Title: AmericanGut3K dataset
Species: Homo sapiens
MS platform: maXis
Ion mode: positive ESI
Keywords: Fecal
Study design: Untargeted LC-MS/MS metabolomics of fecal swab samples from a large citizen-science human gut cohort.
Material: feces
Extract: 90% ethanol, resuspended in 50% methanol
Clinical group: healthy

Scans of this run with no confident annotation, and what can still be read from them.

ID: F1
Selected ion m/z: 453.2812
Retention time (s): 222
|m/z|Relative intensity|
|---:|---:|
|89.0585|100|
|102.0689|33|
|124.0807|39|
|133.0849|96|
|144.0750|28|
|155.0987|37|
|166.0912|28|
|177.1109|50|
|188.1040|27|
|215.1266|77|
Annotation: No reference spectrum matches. No confident formula. Small ions: 89.0585 C4H9O2+. Often a marker: 89.0585 (polyethylene glycol unit); isomers are possible.

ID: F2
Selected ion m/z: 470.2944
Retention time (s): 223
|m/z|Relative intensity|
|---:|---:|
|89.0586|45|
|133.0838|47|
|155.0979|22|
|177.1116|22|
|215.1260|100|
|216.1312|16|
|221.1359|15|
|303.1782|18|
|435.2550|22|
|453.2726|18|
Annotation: Composition C21H44NO10+; not identified further. A better scan would help confirm this.

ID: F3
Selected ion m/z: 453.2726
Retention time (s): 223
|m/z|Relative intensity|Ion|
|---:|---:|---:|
|87.0446|13|C4H7O2+|
|89.0595|47|C4H9O2+|
|103.0380|13|C4H7O3+|
|124.0797|9||
|133.0855|30|C6H13O3+|
|146.0921|13||
|177.1110|26||
|215.1270|100|C11H19O4+|
|216.1328|13||
|435.2586|31|C21H39O9+ (loss of H2O)|
Annotation: Ion C21H41O10+, likely [M+H]+ of C21H40O10; structure open.
Possible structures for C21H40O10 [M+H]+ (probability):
- O=C(O)CCCCCCCC(=O)OCCOCCOCCOCCOCCOCCO (in silico) (0.20)
- not listed (0.80)

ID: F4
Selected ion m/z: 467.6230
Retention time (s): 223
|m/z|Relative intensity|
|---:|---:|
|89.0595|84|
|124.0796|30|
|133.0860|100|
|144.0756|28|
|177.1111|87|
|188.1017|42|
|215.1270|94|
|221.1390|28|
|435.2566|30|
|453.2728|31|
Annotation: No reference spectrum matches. No confident formula. Small ions: 144.0756 C5H10N3O2+, 133.0860 C6H13O3+, 89.0595 C4H9O2+. Often a marker: 133.0860 (polyethylene glycol unit), 89.0595 (polyethylene glycol unit); isomers are possible.

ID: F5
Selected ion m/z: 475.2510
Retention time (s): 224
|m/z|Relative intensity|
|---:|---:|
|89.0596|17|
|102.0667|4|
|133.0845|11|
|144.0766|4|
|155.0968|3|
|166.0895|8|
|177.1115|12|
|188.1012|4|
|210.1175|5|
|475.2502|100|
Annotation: Tentative composition C21H40NaO10+. Another ion of the same compound would help confirm this.

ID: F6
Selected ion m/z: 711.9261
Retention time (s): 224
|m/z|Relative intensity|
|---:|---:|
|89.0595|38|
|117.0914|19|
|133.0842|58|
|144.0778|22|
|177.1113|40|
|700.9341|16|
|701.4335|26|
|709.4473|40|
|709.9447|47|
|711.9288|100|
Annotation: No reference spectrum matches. No confident formula. Small ions: 117.0914 C6H13O2+, 89.0595 C4H9O2+. Often a marker: 89.0595 (polyethylene glycol unit); isomers are possible.

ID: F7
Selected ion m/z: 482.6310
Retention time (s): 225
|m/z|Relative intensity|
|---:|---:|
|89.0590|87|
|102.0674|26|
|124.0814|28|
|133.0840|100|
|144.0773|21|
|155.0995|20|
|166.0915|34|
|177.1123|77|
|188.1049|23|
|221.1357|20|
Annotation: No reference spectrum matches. No confident formula. Small ions: 89.0590 C4H9O2+. Often a marker: 89.0590 (polyethylene glycol unit); isomers are possible.

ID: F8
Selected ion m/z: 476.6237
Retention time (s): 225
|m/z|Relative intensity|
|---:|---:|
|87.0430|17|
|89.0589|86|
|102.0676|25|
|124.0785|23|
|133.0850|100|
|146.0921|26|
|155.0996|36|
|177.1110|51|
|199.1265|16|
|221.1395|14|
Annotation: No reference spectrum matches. No confident formula. Small ions: 89.0589 C4H9O2+, 87.0430 C4H7O2+. Often a marker: 89.0589 (polyethylene glycol unit); isomers are possible.

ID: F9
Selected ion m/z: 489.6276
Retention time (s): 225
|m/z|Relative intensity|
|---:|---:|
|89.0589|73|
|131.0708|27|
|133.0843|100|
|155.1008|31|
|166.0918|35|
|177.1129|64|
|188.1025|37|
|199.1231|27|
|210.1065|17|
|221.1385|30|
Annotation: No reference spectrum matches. No confident formula. Small ions: 131.0708 C6H11O3+, 89.0589 C4H9O2+. Often a marker: 89.0589 (polyethylene glycol unit); isomers are possible.

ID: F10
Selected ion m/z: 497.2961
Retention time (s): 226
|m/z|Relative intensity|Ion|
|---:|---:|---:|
|89.0591|89|C4H9O2+|
|124.0823|16||
|133.0844|55||
|144.0755|34||
|177.1127|36||
|199.1250|20||
|215.1276|100|C11H19O4+|
|221.1364|17|C10H21O5+|
|259.1574|20||
|479.2824|34|C23H43O10+ (loss of H2O)|
Annotation: Tentative composition C23H45O11+.
Possible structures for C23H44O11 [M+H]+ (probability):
- C#CCOCCOCCOCCOCCOCCOCCOCCOCCOCCOCCO (0.36)
- CC(C)=CC(=O)OCCOCCOCCOCCOCCOCCOCCOCCOCCO (0.04)
- not listed (0.60)

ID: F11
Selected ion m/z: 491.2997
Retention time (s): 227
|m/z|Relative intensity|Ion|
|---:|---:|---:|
|80.0547|25||
|87.0437|18|C4H7O2+|
|89.0593|93||
|102.0674|21||
|124.0798|17||
|133.0854|100||
|155.0977|27||
|177.1127|42||
|221.1383|41||
|489.2312|56||
Annotation: Tentative composition C28H43O7+. A better scan would help confirm this.

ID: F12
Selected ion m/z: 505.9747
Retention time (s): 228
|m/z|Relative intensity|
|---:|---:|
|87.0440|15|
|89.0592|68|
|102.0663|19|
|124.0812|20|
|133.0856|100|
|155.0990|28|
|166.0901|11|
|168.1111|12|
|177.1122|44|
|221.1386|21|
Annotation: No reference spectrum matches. No confident formula. Small ions: 89.0592 C4H9O2+, 87.0440 C4H7O2+. Often a marker: 89.0592 (polyethylene glycol unit); isomers are possible.

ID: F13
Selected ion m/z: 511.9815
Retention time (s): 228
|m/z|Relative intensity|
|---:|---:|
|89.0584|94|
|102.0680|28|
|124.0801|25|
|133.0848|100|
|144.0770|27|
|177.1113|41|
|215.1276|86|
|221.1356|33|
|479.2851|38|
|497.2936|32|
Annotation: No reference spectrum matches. No confident formula.

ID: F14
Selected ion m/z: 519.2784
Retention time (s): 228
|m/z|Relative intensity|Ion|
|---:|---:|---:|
|80.0548|6||
|89.0600|21|C4H9O2+|
|124.0811|6||
|133.0864|25|C6H13O3+|
|146.0918|7||
|177.1107|7||
|188.1041|6||
|221.1393|9||
|232.1290|6||
|519.2770|100|C25H43O11+ (precursor)|
Annotation: Ion C25H43O11+, likely [M+H]+ of C25H42O11; structure open. A better scan would help confirm this.
Possible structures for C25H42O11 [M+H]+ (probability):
- O=Cc1ccc(OCCOCCOCCOCCOCCOCCOCCOCCOCCO)cc1 (0.17)
- not listed (0.83)

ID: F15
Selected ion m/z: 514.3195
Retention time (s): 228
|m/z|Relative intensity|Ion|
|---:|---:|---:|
|80.0566|16||
|89.0590|90|C4H9O2+|
|133.0860|100|C6H13O3+|
|144.0784|23||
|177.1125|61||
|210.1168|15||
|215.1273|96|C11H19O4+|
|221.1362|23||
|479.2812|32|C23H43O10+ (loss of H2O + NH3)|
|497.2903|32||
Annotation: Ion C23H48NO11+, likely [M+NH4]+ of C23H44O11; structure open.
Possible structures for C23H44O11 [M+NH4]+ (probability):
- O=C(O)CCCCCCCC(=O)OCCOCCOCCOCCOCCOCCOCCO (in silico) (0.18)
- not listed (0.82)
